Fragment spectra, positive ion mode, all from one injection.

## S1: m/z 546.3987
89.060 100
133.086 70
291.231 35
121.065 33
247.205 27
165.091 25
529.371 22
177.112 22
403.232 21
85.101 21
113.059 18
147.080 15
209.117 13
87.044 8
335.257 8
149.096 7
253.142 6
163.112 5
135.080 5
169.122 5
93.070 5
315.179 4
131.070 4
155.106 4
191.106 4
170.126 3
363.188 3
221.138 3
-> [M+NH4]+ of C29H52O8; a weak lead is CCCCCCCCCc1ccc(OCCOCCOCCOCCOCCOCCOCCO)cc1 or something close to it. Likely class: Benzene and substituted derivatives. Retention time: 5.6 min.
Structure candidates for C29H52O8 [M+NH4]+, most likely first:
0.22 CCCCCCCCCc1ccc(OCCOCCOCCOCCOCCOCCOCCO)cc1
0.18 CCCCCCC(C)(C)c1ccc(OCCOCCOCCOCCOCCOCCOCCO)cc1
0.60 other

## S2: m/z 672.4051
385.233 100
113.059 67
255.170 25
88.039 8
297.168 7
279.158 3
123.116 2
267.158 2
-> Peaks explained: 385.233 C19H33N2O6+, 297.168 C16H25O5+, 255.170 C13H23N2O3+, 113.059 C6H9O2+, 88.039 C3H6NO2+. Tentative composition C33H58N3O11+. Retention time: 5.3 min.

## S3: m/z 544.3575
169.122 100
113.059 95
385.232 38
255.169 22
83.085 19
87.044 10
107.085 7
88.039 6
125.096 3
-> Tentative composition C27H50N3O8+. Retention time: 5.5 min.

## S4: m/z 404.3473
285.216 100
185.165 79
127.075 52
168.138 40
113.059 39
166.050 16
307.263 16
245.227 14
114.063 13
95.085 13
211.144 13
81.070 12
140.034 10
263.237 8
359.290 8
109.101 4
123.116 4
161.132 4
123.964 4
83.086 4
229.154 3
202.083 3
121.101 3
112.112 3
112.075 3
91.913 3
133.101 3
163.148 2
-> Ranked ion formulas (unconfirmed): C21H46N3O4+ (81% of fragment height). Fragments with one fitting formula: 168.138 C10H18NO+, 127.075 C7H11O2+, 113.059 C6H9O2+. Retention time: 5.4 min.

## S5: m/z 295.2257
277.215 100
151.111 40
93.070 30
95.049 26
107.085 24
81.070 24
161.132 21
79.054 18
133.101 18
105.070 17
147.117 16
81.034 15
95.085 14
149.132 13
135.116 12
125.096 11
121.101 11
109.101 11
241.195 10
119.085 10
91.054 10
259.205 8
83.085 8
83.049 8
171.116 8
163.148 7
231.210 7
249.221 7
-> Assigned ions: 277.215 C18H29O2+, 151.111 C10H15O+, 95.049 C6H7O+, 93.070 C7H9+. Tentatively the lipid FA 18:3;O (C18H30O3, [M+H]+). Retention time: 5.4 min.

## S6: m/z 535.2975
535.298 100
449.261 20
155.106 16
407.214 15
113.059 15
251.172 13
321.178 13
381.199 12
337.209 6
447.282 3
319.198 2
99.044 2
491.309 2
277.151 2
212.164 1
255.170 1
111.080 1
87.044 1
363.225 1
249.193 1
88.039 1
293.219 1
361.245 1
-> Tentative composition C26H44N2NaO8+. Likely class: Carboxylic acids and derivatives. This ion alone may not settle the call. Retention time: 5.3 min.

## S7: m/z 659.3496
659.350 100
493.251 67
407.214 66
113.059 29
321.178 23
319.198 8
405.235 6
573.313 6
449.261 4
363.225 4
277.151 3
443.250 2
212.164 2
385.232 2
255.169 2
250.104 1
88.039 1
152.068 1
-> Likely formula C33H52N2O10 ([M+Na]+, ion C33H52N2NaO10+). Retention time: 5.4 min.

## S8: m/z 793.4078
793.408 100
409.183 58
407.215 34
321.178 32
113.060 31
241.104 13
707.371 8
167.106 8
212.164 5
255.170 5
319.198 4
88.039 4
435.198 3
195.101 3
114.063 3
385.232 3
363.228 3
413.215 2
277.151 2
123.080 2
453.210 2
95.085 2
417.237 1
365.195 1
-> Fragments with one fitting formula: 113.060 C6H9O2+, 88.039 C3H6NO2+. Retention time: 5.6 min.

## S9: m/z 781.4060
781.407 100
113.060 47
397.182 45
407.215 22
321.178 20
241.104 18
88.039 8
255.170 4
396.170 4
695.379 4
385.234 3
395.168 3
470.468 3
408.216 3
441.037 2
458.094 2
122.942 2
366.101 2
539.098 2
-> Fragments with one fitting formula: 113.060 C6H9O2+, 88.039 C3H6NO2+. Retention time: 5.5 min.

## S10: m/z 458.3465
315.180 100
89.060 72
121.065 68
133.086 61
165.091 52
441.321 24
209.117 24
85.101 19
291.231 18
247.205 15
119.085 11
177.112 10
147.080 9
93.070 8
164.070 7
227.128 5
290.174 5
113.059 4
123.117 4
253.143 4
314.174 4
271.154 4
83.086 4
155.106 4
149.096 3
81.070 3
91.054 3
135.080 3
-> Fragment formulas: 315.180 C16H27O6+, 121.065 C8H9O+. [M+NH4]+ of C25H44O6; a weak lead is CCCCCCCCCc1ccc(OCCOCCOCCOCCOCCO)cc1 or something close to it. Likely class: Benzene and substituted derivatives. Retention time: 5.6 min.
Structure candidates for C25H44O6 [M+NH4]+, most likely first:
0.28 CCCCCCC(C)(C)c1ccc(OCCOCCOCCOCCOCCO)cc1
0.14 CCCCCCCCCc1ccc(OCCOCCOCCOCCOCCO)cc1
0.58 other

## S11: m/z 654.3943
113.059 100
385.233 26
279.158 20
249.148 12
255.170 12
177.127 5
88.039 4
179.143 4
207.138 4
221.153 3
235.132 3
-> Tentative composition C33H56N3O10+. Retention time: 5.4 min.

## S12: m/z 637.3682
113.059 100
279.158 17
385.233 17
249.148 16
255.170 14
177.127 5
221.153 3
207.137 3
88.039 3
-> Likely formula C33H52N2O10 ([M+H]+, ion C33H53N2O10+). Likely class: Carboxylic acids and derivatives. Retention time: 5.4 min.

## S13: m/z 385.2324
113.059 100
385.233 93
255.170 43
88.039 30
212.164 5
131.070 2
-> Fragment formulas: 255.170 C13H23N2O3+, 212.164 C12H22NO2+, 113.059 C6H9O2+, 88.039 C3H6NO2+. [M+H]+ of C19H32N2O6; a weak lead is C=C(C)C(=O)OCCOC(=O)NC1CC(C)(C)CC(C)(CNC(=O)OC)C1 or something close to it. Likely class: Carboxylic acids and derivatives. Retention time: 5.5 min.
Structure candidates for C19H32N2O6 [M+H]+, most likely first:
0.41 C=C(C)C(=O)OCCOC(=O)NC1CC(C)(C)CC(C)(CNC(=O)OC)C1
0.08 C=C(C)C(=O)OCCOC(=O)NCC1(C)CC(NC(=O)OC)CC(C)(C)C1 (in silico)
0.51 other

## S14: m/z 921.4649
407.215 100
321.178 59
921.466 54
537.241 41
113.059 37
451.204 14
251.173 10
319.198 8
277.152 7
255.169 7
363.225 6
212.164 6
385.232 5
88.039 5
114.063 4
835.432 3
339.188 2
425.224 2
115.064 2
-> Fragments with one fitting formula: 113.059 C6H9O2+, 88.039 C3H6NO2+. Retention time: 5.5 min.

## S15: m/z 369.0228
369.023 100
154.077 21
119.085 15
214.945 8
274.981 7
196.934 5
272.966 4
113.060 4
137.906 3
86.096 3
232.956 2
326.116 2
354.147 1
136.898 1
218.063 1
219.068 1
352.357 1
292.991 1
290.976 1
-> Likely inorganic or metal-containing ion. Retention time: 5.6 min.

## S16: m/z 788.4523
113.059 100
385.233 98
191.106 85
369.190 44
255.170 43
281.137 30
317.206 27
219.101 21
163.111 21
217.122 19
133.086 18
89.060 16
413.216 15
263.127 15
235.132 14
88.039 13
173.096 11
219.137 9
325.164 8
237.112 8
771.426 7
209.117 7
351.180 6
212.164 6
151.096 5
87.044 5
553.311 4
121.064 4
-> Fragments with one fitting formula: 163.111 C11H15O+, 133.086 C6H13O3+, 113.059 C6H9O2+. Retention time: 5.4 min.

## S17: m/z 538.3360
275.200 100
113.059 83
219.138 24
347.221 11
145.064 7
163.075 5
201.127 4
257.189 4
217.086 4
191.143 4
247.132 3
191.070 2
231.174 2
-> Peaks explained: 347.221 C21H31O4+, 275.200 C18H27O2+, 219.138 C14H19O2+, 113.059 C6H9O2+. Tentative composition C29H48NO8+. Retention time: 5.7 min.

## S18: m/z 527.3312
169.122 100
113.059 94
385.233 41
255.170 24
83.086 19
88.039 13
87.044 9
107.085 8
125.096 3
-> Tentative composition C27H47N2O8+. Retention time: 5.5 min.

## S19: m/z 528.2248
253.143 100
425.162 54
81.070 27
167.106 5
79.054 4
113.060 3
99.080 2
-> Ranked ion formulas (unconfirmed): C25H38NO9S+ (100% of fragment height). Fragments with one fitting formula: 81.070 C6H9+. Retention time: 5.7 min.

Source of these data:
Source: Homo sapiens
Acquired on: Q Exactive
Study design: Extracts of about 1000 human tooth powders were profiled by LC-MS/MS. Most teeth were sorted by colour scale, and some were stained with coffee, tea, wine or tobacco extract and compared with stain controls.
Material: tooth powder
Method: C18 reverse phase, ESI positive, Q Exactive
Clinical group: no disease reported
Extract: methanol-water (1:1)
Data set: phase2 1000 teeth
